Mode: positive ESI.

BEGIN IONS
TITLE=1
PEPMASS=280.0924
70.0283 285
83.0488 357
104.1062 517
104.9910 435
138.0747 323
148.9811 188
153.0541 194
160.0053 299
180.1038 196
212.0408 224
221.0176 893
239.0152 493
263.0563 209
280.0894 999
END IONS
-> Low-mass fragments fit 83.0488 C5H7O+. No confident formula. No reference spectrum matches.

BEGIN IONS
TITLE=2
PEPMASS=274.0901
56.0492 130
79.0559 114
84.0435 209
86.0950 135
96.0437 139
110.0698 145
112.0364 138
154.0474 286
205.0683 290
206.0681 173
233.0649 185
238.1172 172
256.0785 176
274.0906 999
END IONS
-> Neutral losses: H2O to 256.0785, C6H10O5 to 112.0364. Low-mass fragments fit 56.0492 C3H6N+. No confident formula. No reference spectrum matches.

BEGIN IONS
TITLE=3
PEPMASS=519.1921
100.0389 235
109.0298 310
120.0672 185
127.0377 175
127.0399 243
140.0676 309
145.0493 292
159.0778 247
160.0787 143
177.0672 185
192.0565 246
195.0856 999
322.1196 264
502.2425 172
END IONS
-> Neutral losses: C12H20O10 to 195.0856. Low-mass fragments fit 145.0493 C6H9O4+, 100.0389 C4H6NO2+. No confident formula. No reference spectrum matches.

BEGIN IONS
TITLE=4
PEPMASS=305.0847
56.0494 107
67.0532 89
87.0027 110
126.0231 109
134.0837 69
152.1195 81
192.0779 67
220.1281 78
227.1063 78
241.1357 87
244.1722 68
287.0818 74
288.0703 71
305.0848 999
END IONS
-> Low-mass fragments fit 56.0494 C3H6N+. No confident formula. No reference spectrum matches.

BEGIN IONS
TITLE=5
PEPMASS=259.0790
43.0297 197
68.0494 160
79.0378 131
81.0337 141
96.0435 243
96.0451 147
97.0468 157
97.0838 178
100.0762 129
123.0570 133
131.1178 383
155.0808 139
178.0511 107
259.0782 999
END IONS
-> Low-mass fragments fit 100.0762 C5H10NO+, 81.0337 C5H5O+, 68.0494 C4H6N+. No confident formula. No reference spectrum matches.

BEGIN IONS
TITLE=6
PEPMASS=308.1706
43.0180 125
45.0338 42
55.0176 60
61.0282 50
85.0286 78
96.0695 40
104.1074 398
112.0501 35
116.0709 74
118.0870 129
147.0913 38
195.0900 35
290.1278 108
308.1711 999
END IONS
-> Low-mass fragments fit 147.0913 C9H11N2+, 116.0709 C5H10NO2+, 112.0501 C4H6N3O+, 104.1074 C5H14NO+, 85.0286 C4H5O2+, 61.0282 C2H5O2+, 55.0176 C3H3O+, 45.0338 C2H5O+, 43.0180 C2H3O+. Often a marker: 104.1074 (choline); isomers are possible. No confident formula. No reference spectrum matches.

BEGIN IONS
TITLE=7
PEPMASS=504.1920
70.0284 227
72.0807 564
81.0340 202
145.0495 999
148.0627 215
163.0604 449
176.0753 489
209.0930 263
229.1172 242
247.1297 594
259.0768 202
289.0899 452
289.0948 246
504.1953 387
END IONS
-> Low-mass fragments fit 163.0604 C6H11O5+, 145.0495 C6H9O4+, 72.0807 C4H10N+, 70.0284 C3H4NO+. Often a marker: 163.0604 (hexose oxonium); isomers are possible. No confident formula. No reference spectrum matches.

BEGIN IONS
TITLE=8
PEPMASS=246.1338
58.0654 202 C3H8N+ loss of C8H12O5
60.0803 134 C3H10N+ loss of C8H10O5
70.0649 321 C4H8N+ loss of C7H12O5
70.0662 155
72.0802 130 C4H10N+ loss of C7H10O5
83.0516 89
84.0807 220 C5H10N+ loss of C6H10O5
100.0392 98 C4H6NO2+ loss of C7H14O3
100.0760 86 C5H10NO+ loss of C6H10O4
116.0734 110
118.0859 97 C5H12NO2+ loss of C6H8O3
211.0701 108
228.1231 180 C11H18NO4+ loss of H2O
246.1335 999 precursor
END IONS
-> Likely formula C11H19NO5 ([M+H]+, ion C11H20NO5+).

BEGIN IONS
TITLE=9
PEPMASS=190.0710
42.0332 255 C2H4N+ loss of C5H8O5
43.0182 244 C2H3O+ loss of C5H9NO4
55.0543 445 C4H7+ loss of C3H5NO5
56.0493 191 C3H6N+ loss of C4H6O5
84.0809 551 C5H10N+ loss of C2H2O5
87.0441 87 C4H7O2+ loss of C3H5NO3
101.0425 108
101.0584 93
108.0814 82
119.1085 104
130.0843 85
144.1016 999
172.0960 229
173.0980 105
END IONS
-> Best ion formula, uncertain: C7H12NO5+.

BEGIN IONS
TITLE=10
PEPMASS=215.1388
53.0379 80 C4H5+ loss of C6H14N2O3
55.0283 119 C2H3N2+ loss of C8H16O3
57.0442 80 C2H5N2+ loss of C8H14O3
70.0648 999 C4H8N+ loss of C6H11NO3
80.0501 91 C5H6N+ loss of C5H13NO3
84.0818 157
85.0659 92
151.0870 230 C8H11N2O+ loss of C2H8O2
173.1258 103
179.0810 82
180.1119 92
197.0934 90
197.1387 177
215.1390 596 precursor
END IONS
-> Likely formula C10H18N2O3 ([M+H]+, ion C10H19N2O3+).

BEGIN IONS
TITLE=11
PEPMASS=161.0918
44.0124 389 CH2NO+ loss of C5H11NO2
44.0494 189 C2H6N+ loss of C4H7NO3
46.0647 300 C2H8N+ loss of C4H5NO3
56.0495 240 C3H6N+ loss of C3H7NO3
57.0332 227 C3H5O+ loss of C3H8N2O2
79.0543 311
88.0394 370 C3H6NO2+ loss of C3H7NO
98.0599 916 C5H8NO+ loss of CH5NO2
100.0751 999 C5H10NO+ loss of CH3NO2
101.0593 226 C5H9O2+ loss of CH4N2O
102.0643 600
115.1302 363
125.0590 258
144.0668 264
END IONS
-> Likely formula C6H12N2O3 ([M+H]+, ion C6H13N2O3+).

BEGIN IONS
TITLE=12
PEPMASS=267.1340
41.0390 445 C3H5+
43.0543 253 C3H7+
69.0695 247 C5H9+ loss of C8H10N2O4
84.0806 999 C5H10N+ loss of C8H9NO4
126.0902 282
137.0474 251 C7H7NO2+•
144.0670 259
150.0536 228
152.0569 245
205.0958 339
249.1387 220
250.1213 261
267.1338 885 precursor
267.1372 415
END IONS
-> Best ion formula, uncertain: C13H19N2O4+. This spectrum alone may not be enough to confirm it.

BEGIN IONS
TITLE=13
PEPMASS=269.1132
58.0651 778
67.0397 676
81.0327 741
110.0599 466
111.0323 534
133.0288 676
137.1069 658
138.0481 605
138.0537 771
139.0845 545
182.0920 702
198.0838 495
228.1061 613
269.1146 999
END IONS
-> Low-mass fragments fit 137.1069 C8H13N2+, 110.0599 C6H8NO+, 58.0651 C3H8N+. No confident formula. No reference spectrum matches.

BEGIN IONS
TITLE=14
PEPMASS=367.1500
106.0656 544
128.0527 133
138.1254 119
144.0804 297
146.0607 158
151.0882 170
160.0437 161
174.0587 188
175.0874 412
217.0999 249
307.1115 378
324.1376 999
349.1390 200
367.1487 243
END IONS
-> Best ion formula, uncertain: C17H23N2O7+. This spectrum alone may not be enough to confirm it.

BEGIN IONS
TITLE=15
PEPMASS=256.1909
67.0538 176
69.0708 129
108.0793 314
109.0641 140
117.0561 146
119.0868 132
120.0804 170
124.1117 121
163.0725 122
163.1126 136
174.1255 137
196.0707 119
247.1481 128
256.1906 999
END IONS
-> Best ion formula, uncertain: C14H26NO3+.

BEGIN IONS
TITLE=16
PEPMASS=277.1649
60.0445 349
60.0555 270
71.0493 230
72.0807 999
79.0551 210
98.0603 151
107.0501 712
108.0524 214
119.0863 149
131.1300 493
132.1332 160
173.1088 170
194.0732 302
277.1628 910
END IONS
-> Low-mass fragments fit 98.0603 C5H8NO+, 72.0807 C4H10N+, 71.0493 C4H7O+, 60.0445 C2H6NO+. No confident formula. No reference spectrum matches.

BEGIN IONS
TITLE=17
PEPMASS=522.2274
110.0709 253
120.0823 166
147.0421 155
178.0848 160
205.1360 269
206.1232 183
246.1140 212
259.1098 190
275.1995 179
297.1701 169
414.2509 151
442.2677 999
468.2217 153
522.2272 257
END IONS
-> Low-mass fragments fit 110.0709 C5H8N3+. Often a marker: 110.0709 (histidine immonium); isomers are possible. No confident formula. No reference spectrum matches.

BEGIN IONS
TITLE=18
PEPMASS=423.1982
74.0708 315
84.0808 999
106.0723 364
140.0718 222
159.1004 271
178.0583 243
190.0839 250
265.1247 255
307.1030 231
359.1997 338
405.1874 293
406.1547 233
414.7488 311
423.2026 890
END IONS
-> Neutral losses: H2O to 405.1874. Low-mass fragments fit 84.0808 C5H10N+. Often a marker: 84.0808 (lysine or pipecolate immonium); isomers are possible. No confident formula. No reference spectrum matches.

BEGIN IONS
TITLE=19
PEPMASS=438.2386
69.0707 152 C5H9+
86.0972 228 C5H12N+
91.0552 140 C7H7+
131.0845 243
147.0445 458 C9H7O2+
167.0709 134 C9H11O3+
204.1025 155 C12H14NO2+
204.1073 157
249.0755 168
292.2009 335
385.1306 138
394.1617 132
420.2169 155
438.2373 999 precursor
END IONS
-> Tentatively Dicoumaroyl Spermidine, O=C(C=Cc1ccc(O)cc1)NCCCCNCCCNC(=O)C=Cc1ccc(O)cc1 or a related isomer (C25H31N3O4, [M+H]+).
Chance of each structure for C25H31N3O4 [M+H]+: Dicoumaroyl Spermidine, O=C(C=Cc1ccc(O)cc1)NCCCCNCCCNC(=O)C=Cc1ccc(O)cc1: 0.32; not listed: 0.68

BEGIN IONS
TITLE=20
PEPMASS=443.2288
45.0338 51 C2H5O+
72.0809 220 C4H10N+
81.0700 30 C6H9+
97.0752 53 C5H9N2+
107.0511 38
114.1022 171 C5H12N3+
115.0861 23 C5H11N2O+
131.1292 109 C5H15N4+
134.0538 30
225.0902 92 C15H13O2+
267.1033 47
342.6887 27
425.2192 57 C23H29N4O4+ loss of H2O
443.2289 999 precursor
END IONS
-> Best ion formula, uncertain: C23H31N4O5+.

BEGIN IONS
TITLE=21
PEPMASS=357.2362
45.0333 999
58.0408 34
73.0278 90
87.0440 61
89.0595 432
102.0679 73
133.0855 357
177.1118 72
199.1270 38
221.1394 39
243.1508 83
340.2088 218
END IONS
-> Neutral losses: NH3 to 340.2088. Low-mass fragments fit 133.0855 C6H13O3+, 89.0595 C4H9O2+, 87.0440 C4H7O2+, 45.0333 C2H5O+. Often a marker: 133.0855 (polyethylene glycol unit), 89.0595 (polyethylene glycol unit); isomers are possible. Tentative formulas, best first: C16H34N2NaO5+ (62% of fragment height). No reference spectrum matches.

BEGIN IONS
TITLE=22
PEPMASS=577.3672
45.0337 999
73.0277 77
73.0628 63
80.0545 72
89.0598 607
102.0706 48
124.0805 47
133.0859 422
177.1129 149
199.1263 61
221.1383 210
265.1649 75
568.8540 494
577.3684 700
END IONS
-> Low-mass fragments fit 133.0859 C6H13O3+, 89.0598 C4H9O2+, 45.0337 C2H5O+. Often a marker: 133.0859 (polyethylene glycol unit), 89.0598 (polyethylene glycol unit); isomers are possible. No confident formula. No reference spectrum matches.

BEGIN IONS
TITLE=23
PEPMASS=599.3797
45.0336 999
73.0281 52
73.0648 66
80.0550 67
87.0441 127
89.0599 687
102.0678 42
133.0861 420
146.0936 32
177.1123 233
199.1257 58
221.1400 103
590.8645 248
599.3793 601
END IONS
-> Low-mass fragments fit 133.0861 C6H13O3+, 89.0599 C4H9O2+, 87.0441 C4H7O2+, 73.0648 C4H9O+, 73.0281 C3H5O2+, 45.0336 C2H5O+. Often a marker: 133.0861 (polyethylene glycol unit), 89.0599 (polyethylene glycol unit); isomers are possible. No confident formula. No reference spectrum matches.

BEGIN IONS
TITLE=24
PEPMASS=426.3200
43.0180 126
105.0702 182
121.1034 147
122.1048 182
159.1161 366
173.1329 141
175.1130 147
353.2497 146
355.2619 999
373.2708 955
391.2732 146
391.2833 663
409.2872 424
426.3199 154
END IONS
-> Neutral losses: H2O + NH3 to 391.2833. Low-mass fragments fit 173.1329 C13H17+, 105.0702 C8H9+, 43.0180 C2H3O+. No confident formula. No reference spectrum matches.

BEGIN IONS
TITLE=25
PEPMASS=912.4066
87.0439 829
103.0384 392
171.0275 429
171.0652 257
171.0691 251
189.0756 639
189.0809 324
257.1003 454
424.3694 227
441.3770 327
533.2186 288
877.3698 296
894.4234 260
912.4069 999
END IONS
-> Neutral losses: H2O + NH3 to 877.3698. Low-mass fragments fit 171.0652 C8H11O4+, 87.0439 C4H7O2+. No confident formula. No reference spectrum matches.

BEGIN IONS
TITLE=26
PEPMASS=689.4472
45.0331 649 C2H5O+
58.0421 159
89.0597 999 C4H9O2+
117.0918 225 C6H13O2+
133.0858 547 C6H13O3+
146.0931 181
155.0991 320
243.1473 169
314.8651 196
349.8900 166
685.1857 228
685.4451 160
689.4376 265
689.4532 288 precursor
END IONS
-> Best ion formula, uncertain: C36H65O12+.

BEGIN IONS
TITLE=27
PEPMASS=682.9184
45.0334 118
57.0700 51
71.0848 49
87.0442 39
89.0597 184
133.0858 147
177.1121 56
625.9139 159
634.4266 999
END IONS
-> Low-mass fragments fit 133.0858 C6H13O3+, 89.0597 C4H9O2+, 57.0700 C4H9+, 45.0334 C2H5O+. Often a marker: 89.0597 (polyethylene glycol unit); isomers are possible. No confident formula. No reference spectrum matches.

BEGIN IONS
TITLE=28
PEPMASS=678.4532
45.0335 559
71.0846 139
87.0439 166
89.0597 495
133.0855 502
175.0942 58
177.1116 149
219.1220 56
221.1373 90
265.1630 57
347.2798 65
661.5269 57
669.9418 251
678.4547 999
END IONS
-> Low-mass fragments fit 133.0855 C6H13O3+, 89.0597 C4H9O2+, 87.0439 C4H7O2+, 45.0335 C2H5O+. Often a marker: 133.0855 (polyethylene glycol unit), 89.0597 (polyethylene glycol unit); isomers are possible. No confident formula. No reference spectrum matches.

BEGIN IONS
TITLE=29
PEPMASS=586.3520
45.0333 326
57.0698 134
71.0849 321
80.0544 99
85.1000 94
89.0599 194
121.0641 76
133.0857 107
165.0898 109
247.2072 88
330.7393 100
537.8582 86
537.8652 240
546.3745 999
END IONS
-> Low-mass fragments fit 133.0857 C6H13O3+, 89.0599 C4H9O2+, 57.0698 C4H9+, 45.0333 C2H5O+. Often a marker: 89.0599 (polyethylene glycol unit); isomers are possible. No confident formula. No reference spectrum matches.
